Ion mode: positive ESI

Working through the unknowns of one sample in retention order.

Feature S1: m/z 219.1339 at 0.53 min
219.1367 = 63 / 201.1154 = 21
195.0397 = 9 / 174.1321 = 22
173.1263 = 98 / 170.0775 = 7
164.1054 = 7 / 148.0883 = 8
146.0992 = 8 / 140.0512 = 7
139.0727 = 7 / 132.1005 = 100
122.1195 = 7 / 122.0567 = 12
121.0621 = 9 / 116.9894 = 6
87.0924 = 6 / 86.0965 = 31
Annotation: By mass alone: 87.0924 C4H11N2+, 86.0965 C5H12N+. Often a marker: 86.0965 (leucine or isoleucine immonium); isomers are possible.

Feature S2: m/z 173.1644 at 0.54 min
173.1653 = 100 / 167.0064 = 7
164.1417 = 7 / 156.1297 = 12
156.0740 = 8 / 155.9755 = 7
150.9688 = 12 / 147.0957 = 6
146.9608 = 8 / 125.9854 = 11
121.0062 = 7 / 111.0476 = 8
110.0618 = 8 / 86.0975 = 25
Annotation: Composition C9H21N2O+; not identified further. A better scan would help confirm this.

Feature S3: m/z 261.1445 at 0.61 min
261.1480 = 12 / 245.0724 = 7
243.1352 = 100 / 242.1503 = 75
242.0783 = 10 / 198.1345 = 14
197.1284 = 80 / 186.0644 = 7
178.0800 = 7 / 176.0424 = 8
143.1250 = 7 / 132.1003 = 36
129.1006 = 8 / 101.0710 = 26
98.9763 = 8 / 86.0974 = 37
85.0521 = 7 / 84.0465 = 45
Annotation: C11H21N2O5+; most likely C11H20N2O5 as [M+H]+. No structure assigned. Likely class: Carboxylic acids and derivatives. A better scan would help confirm this. Confidence 0.92.
Assigned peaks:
243.1352 C11H19N2O4+ (H2O lost)
197.1284 C10H17N2O2+ (CH2O2 + H2O lost)
101.0710 C4H9N2O+ (C7H12O4 lost)
86.0974 C5H12N+ (C6H9NO5 lost)
Structure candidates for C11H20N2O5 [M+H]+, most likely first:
49% Glu-Leu, CC(C)CC(NC(=O)C(N)CCC(=O)O)C(=O)O
5% glutamylisoleucine, CCC(C)C(NC(=O)C(N)CCC(=O)O)C(=O)O
46% something else

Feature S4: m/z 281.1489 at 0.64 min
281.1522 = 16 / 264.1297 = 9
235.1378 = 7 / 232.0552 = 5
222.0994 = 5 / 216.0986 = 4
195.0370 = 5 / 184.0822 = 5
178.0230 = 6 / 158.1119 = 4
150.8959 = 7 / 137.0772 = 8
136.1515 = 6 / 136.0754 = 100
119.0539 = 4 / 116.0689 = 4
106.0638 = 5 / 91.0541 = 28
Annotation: [M+H]+ of C14H20N2O4; a weak lead is Tyrosyl-Valine, CC(C)C(NC(=O)C(N)Cc1ccc(O)cc1)C(=O)O or something close to it. Confidence 0.58.
Assigned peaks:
281.1522 precursor
136.0754 C8H10NO+ (C6H11NO3 lost)
91.0541 C7H7+ (C7H14N2O4 lost)
Structure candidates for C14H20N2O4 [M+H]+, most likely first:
39% Tyrosyl-Valine, CC(C)C(NC(=O)C(N)Cc1ccc(O)cc1)C(=O)O
61% something else

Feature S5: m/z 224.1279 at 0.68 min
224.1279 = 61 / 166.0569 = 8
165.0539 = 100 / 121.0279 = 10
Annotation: C12H18NO3+; most likely C12H18NO3 as [M]+. No structure assigned. Likely class: Benzene and substituted derivatives. Confidence 0.78.
Assigned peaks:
224.1279 precursor
165.0539 C9H9O3+ (C3H9N lost)
121.0279 C7H5O2+ (C5H13NO lost)
Structure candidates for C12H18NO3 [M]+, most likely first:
32% 4-Hydroxybenzoylcholine, C[N+](C)(C)CCOC(=O)c1ccc(O)cc1
68% something else

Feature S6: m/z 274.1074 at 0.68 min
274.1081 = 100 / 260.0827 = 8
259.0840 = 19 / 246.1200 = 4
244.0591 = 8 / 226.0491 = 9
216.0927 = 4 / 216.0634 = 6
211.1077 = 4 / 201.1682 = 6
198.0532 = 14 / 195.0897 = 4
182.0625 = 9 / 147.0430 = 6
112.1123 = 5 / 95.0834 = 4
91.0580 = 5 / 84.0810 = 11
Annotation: C15H16NO4+; most likely C15H15NO4 as [M+H]+. No structure assigned.

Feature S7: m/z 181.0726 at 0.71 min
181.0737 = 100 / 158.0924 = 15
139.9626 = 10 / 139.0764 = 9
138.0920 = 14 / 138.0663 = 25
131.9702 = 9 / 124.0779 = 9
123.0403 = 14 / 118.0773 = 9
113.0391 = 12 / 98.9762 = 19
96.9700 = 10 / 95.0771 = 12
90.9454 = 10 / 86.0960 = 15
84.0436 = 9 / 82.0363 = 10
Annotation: Losses from the precursor: HNCO to 138.0663. By mass alone: 113.0391 C9H5+, 86.0960 C5H12N+, 84.0436 C4H6NO+. Often a marker: 86.0960 (leucine or isoleucine immonium), 84.0436 (glutamate or glutamine fragment); isomers are possible.

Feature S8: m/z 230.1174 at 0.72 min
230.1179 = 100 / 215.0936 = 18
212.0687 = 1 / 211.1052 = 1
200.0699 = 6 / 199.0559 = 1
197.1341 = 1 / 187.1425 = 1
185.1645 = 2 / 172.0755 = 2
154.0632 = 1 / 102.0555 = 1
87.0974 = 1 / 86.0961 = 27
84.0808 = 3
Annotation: C14H16NO2+; most likely C14H15NO2 as [M+H]+. No structure assigned.

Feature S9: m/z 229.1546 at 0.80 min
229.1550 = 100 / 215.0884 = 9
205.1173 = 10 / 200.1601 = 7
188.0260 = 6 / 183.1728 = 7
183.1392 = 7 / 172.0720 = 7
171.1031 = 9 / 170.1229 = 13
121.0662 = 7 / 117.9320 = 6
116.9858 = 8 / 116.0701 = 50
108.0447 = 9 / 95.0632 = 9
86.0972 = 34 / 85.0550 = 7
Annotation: Composition C11H21N2O3+; not identified further. A better scan would help confirm this.

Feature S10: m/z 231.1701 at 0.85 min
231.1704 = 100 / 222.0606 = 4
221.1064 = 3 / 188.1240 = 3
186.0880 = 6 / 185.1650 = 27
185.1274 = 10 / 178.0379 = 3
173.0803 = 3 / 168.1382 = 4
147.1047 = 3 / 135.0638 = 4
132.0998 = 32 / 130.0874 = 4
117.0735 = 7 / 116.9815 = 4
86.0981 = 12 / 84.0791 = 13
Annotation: C11H23N2O3+; most likely C11H22N2O3 as [M+H]+. No structure assigned.

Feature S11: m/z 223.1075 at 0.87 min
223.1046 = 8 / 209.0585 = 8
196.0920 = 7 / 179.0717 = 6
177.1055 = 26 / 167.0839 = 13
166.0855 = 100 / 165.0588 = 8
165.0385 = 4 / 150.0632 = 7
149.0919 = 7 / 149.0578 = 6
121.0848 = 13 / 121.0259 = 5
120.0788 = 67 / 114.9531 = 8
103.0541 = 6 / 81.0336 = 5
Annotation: [M+H]+ of C11H14N2O3; a weak lead is Glycyl-phenylalanine, NCC(=O)NC(Cc1ccccc1)C(=O)O or something close to it. Likely class: Carboxylic acids and derivatives. A better scan would help confirm this. Confidence 0.54.
Assigned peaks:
166.0855 C9H12NO2+ (C2H3NO lost)
103.0541 C8H7+ (C3H8N2O3 lost)
81.0336 C5H5O+ (C6H10N2O2 lost)
Structure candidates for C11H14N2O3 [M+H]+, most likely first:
54% Glycyl-phenylalanine, NCC(=O)NC(Cc1ccccc1)C(=O)O
46% something else

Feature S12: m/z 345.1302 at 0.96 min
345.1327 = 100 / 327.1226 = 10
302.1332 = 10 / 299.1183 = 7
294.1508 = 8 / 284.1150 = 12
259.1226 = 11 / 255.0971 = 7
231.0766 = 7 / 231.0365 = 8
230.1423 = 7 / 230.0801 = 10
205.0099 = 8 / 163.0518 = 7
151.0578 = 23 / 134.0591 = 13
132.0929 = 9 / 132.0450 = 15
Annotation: No confident match or formula.

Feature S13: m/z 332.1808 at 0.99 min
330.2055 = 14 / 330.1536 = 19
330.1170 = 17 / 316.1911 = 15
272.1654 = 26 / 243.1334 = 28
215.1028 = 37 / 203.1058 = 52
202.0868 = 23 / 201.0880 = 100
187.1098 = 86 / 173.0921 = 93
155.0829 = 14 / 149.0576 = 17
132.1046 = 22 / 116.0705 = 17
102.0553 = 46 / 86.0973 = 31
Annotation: Ion formula probably C14H26N3O6+. The call may need more than this one scan. Confidence 0.61.
Assigned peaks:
243.1334 C11H19N2O4+ (C3H7NO2 lost)
215.1028 C9H15N2O4+ (C5H11NO2 lost)
203.1058 C13H15O2+ (CH11N3O4 lost)
202.0868 C12H12NO2+ (C2H14N2O4 lost)
201.0880 C8H13N2O4+ (C6H13NO2 lost)
187.1098 C11H13N3+•
173.0921 C7H13N2O3+ (C7H13NO3 lost)
149.0576 C7H7N3O+•
116.0705 C5H10NO2+
102.0553 C4H8NO2+
86.0973 C5H12N+

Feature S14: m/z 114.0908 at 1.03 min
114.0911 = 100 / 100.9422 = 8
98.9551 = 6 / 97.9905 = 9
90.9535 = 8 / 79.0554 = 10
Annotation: Ion formula probably C6H12NO+. A better scan would help confirm this.

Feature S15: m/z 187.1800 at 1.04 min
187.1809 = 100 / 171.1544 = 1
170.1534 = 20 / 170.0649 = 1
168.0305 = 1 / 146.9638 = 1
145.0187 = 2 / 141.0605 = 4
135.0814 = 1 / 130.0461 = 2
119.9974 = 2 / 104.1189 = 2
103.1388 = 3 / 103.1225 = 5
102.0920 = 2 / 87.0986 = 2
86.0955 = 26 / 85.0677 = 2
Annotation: C10H23N2O+; most likely C10H22N2O as [M+H]+. No structure assigned. A better scan would help confirm this. Confidence 0.92.
Assigned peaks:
187.1809 precursor
170.1534 C10H20NO+ (NH3 lost)
103.1225 C5H15N2+ (C5H8O lost)
102.0920 C5H12NO+ (C5H11N lost)
86.0955 C5H12N+ (C5H11NO lost)

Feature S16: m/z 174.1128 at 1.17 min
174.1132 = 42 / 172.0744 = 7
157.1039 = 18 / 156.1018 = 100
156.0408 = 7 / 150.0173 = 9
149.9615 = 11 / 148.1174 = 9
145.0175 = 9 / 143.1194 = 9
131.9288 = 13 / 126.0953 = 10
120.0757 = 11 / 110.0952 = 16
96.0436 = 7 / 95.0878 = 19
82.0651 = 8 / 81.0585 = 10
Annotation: [M+H]+ of C8H15NO3; a weak lead is swainsonine, OC1CN2CCCC(O)C2C1O or something close to it. Confidence 0.55.
Assigned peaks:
174.1132 precursor
156.1018 C8H14NO2+ (H2O lost)
110.0952 C7H12N+ (CH2O2 + H2O lost)
96.0436 C5H6NO+ (C3H10O2 lost)
82.0651 C5H8N+ (C3H8O3 lost)
Structure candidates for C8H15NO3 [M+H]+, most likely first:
33% swainsonine, OC1CN2CCCC(O)C2C1O
8% 1-(hydroxymethyl)-2,3,5,6,7,8-hexahydropyrrolizine-1,2-diol, OCC1(O)C(O)CN2CCCC21
59% something else

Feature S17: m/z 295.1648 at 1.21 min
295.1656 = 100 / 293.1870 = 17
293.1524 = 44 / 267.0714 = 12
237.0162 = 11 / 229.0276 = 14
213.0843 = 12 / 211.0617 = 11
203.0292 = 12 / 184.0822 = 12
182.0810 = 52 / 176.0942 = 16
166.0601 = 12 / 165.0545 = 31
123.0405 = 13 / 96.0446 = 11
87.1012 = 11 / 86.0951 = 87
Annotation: C15H23N2O4+; most likely C15H22N2O4 as [M+H]+. No structure assigned.

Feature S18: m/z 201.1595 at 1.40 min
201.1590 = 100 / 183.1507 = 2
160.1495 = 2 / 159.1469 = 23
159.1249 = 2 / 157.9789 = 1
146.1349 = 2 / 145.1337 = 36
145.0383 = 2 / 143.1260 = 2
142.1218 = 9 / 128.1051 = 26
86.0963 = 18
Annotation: C10H21N2O2+; most likely C10H20N2O2 as [M+H]+. No structure assigned. A better scan would help confirm this. Confidence 0.90.
Assigned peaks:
201.1590 precursor
145.1337 C7H17N2O+ (C3H4O lost)
142.1218 C8H16NO+ (C2H5NO lost)
86.0963 C5H12N+ (C5H9NO2 lost)
Structure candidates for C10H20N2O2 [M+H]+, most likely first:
10% CCC(=O)NCCCCCNC(C)=O (in silico)
90% something else

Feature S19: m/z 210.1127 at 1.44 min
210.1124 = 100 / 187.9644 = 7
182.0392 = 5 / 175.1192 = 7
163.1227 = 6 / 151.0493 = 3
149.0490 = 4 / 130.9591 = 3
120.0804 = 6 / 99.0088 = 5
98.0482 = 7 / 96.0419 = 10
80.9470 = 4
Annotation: Ion formula probably C11H16NO3+. A better scan would help confirm this.

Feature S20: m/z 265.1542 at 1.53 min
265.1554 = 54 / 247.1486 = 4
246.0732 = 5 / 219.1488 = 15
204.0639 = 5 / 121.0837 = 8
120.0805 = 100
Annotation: C14H21N2O3+; most likely C14H20N2O3 as [M+H]+. No structure assigned. A better scan would help confirm this. Confidence 0.84.
Assigned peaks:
265.1554 precursor
219.1488 C13H19N2O+ (CH2O2 lost)
120.0805 C8H10N+ (C6H11NO3 lost)
Structure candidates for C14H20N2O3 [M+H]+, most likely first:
15% Phenylalanylvaline, CC(C)C(NC(=O)C(N)Cc1ccccc1)C(=O)O
85% something else

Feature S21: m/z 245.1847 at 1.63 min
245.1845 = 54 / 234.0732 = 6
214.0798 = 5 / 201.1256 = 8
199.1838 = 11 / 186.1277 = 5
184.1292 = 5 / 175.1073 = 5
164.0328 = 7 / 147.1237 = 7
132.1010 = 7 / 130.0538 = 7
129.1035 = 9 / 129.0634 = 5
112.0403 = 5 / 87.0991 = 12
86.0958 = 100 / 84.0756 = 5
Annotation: C12H25N2O3+; most likely C12H24N2O3 as [M+H]+. No structure assigned. A better scan would help confirm this. Confidence 0.80.
Assigned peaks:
245.1845 precursor
175.1073 C7H15N2O3+ (C5H10 lost)
132.1010 C6H14NO2+ (C6H11NO lost)
86.0958 C5H12N+ (C7H13NO3 lost)
Structure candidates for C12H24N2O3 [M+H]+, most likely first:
15% Leucylleucine, CC(C)CC(N)C(=O)NC(CC(C)C)C(=O)O
6% H-Leu-Ile-OH, CCC(C)C(NC(=O)C(N)CC(C)C)C(=O)O
79% something else

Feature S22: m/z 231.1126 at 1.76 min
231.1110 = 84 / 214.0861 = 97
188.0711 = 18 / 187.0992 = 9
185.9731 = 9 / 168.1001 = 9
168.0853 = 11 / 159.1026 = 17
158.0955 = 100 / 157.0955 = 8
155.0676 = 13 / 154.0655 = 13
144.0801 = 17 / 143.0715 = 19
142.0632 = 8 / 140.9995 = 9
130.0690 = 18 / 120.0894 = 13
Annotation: C13H15N2O2+; most likely C13H14N2O2 as [M+H]+. No structure assigned. Confidence 0.78.
Assigned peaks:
231.1110 precursor
214.0861 C13H12NO2+ (NH3 lost)
188.0711 C11H10NO2+ (C2H5N lost)
158.0955 C11H12N+ (C2H3NO2 lost)
154.0655 C11H8N+ (C2H7NO2 lost)
144.0801 C10H10N+ (C3H5NO2 lost)
Structure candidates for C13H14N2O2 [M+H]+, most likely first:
14% Tetrahydroharman-3-carboxylic acid, CC1NC(C(=O)O)Cc2c1[nH]c1ccccc21
86% something else

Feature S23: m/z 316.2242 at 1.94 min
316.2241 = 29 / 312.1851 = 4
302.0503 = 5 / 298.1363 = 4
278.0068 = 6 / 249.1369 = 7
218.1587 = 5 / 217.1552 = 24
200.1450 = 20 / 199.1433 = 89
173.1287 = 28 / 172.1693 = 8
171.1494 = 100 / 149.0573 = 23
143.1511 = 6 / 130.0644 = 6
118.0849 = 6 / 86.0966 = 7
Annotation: Ion formula probably C15H30N3O4+. Confidence 0.58.
Assigned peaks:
316.2241 precursor
217.1552 C10H21N2O3+ (C5H9NO lost)
199.1433 C10H19N2O2+ (C5H11NO2 lost)
173.1287 C8H17N2O2+ (C7H13NO2 lost)
172.1693 C10H22NO+ (C5H8N2O3 lost)
171.1494 C9H19N2O+ (C6H11NO3 lost)
149.0573 C7H7N3O+•
130.0644 C9H8N+ (C6H22N2O4 lost)
86.0966 C5H12N+
Structure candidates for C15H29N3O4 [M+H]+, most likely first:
39% CC(C)C(N)C(=O)NC(C(=O)NC(C(=O)O)C(C)C)C(C)C
61% something else

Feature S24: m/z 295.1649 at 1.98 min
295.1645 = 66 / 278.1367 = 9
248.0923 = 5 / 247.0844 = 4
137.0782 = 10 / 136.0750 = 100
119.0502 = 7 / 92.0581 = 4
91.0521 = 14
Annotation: [M+H]+ of C15H22N2O4; a weak lead is H-Tyr-Leu-OH, CC(C)CC(NC(=O)C(N)Cc1ccc(O)cc1)C(=O)O or something close to it. A better scan would help confirm this. Confidence 0.55.
Assigned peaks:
295.1645 precursor
278.1367 C15H20NO4+ (NH3 lost)
136.0750 C8H10NO+ (C7H13NO3 lost)

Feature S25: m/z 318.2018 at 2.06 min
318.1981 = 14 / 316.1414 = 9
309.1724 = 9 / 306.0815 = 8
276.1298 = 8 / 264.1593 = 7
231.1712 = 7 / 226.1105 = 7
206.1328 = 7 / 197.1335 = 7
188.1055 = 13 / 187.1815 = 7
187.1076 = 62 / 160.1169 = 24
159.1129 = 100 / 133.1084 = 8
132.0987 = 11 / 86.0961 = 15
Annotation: Ion formula probably C14H28N3O5+. Confidence 0.55.
Assigned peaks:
318.1981 precursor
231.1712 C11H23N2O3+ (C3H5NO2 lost)
188.1055 C12H14NO+ (C2H14N2O4 lost)
187.1815 C10H23N2O+ (C4H5NO4 lost)
187.1076 C8H15N2O3+ (C6H13NO2 lost)
159.1129 C7H15N2O2+ (C7H13NO3 lost)
86.0961 C5H12N+
Structure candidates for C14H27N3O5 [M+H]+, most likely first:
22% Ser-Val-Leu, CC(C)CC(NC(=O)C(NC(=O)C(N)CO)C(C)C)C(=O)O
10% Ser-Val-Ile, CCC(C)C(NC(=O)C(NC(=O)C(N)CO)C(C)C)C(=O)O
68% something else
